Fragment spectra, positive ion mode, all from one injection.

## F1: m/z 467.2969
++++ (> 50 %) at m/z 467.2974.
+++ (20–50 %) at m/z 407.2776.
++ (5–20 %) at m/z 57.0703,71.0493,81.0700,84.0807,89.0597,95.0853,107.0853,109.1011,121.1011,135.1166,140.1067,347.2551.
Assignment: Losses from the precursor: C2H4O2 to 407.2776. Low-mass fragments fit 135.1166 C10H15+, 121.1011 C9H13+, 109.1011 C8H13+, 107.0853 C8H11+, 95.0853 C7H11+, 89.0597 C4H9O2+, 84.0807 C5H10N+, 81.0700 C6H9+, 71.0493 C4H7O+, 57.0703 C4H9+. Observed at 7.2 min.

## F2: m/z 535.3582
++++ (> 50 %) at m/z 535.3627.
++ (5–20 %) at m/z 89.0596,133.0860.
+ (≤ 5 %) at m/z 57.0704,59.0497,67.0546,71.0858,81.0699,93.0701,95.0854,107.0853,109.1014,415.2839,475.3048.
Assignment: Likely formula C29H52O7 ([M+Na]+, ion C29H52NaO7+). Another ion of the same compound would help confirm this. (p = 0.84). Observed at 7.3 min.
Assigned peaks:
- 57.0704 C4H9+
- 59.0497 C3H7O+
- 67.0546 C5H7+
- 71.0858 C5H11+
- 81.0699 C6H9+
- 93.0701 C7H9+
- 95.0854 C7H11+
- 107.0853 C8H11+
- 109.1014 C8H13+
- 415.2839 C26H39O4+ (loss of C3H13NaO3)
- 475.3048 C26H44NaO6+ (loss of C3H8O)
- 535.3627 C29H52NaO7+ precursor

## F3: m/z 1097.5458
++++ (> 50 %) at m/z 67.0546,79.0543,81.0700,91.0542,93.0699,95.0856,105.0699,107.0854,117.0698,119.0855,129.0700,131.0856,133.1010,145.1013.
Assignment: Low-mass fragments fit 145.1013 C11H13+, 133.1010 C10H13+, 131.0856 C10H11+, 129.0700 C10H9+, 119.0855 C9H11+, 117.0698 C9H9+, 107.0854 C8H11+, 105.0699 C8H9+, 95.0856 C7H11+, 93.0699 C7H9+, 91.0542 C7H7+, 81.0700 C6H9+, 79.0543 C6H7+, 67.0546 C5H7+. Observed at 7.3 min.

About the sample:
Source: Homo sapiens
Instrument: Q Exactive
Study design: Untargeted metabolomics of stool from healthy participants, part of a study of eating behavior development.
Run details: method: C18 RP-UHPLC, Q Exactive, positive mode; clinical group: healthy; extract: ethanol-water (9:1); material: stool
Project: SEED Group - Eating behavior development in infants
